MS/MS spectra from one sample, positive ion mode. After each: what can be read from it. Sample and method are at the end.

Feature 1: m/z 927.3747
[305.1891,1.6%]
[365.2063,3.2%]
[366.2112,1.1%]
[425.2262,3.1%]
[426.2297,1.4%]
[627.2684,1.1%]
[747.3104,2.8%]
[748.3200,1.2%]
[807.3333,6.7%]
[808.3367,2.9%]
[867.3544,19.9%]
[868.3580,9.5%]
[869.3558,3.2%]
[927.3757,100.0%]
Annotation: Losses from the precursor: C2H4O2 to 867.3544, C6H12O6 to 747.3104. RT = 5.9 min

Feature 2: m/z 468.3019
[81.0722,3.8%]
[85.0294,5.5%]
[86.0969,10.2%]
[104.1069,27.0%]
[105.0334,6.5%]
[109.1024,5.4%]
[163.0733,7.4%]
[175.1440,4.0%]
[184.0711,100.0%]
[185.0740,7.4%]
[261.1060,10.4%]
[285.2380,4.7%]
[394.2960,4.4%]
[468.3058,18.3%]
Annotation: Low-mass fragments fit 109.1024 C8H13+, 104.1069 C5H14NO+, 86.0969 C5H12N+, 85.0294 C4H5O2+. Often a marker: 104.1069 (choline); isomers are possible. RT = 6.0 min

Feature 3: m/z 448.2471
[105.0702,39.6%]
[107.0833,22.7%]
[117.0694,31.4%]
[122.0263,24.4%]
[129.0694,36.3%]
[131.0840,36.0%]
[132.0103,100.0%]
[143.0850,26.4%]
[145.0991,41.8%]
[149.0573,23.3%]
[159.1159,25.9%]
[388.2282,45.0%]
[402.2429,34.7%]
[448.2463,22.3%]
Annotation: Losses from the precursor: CH2O2 to 402.2429, C2H4O2 to 388.2282. Ranked ion formulas (unconfirmed): C19H40NNaO7P+ 0.17. RT = 6.0 min

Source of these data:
Organism or sample type: Homo sapiens
MS platform: maXis
Preparation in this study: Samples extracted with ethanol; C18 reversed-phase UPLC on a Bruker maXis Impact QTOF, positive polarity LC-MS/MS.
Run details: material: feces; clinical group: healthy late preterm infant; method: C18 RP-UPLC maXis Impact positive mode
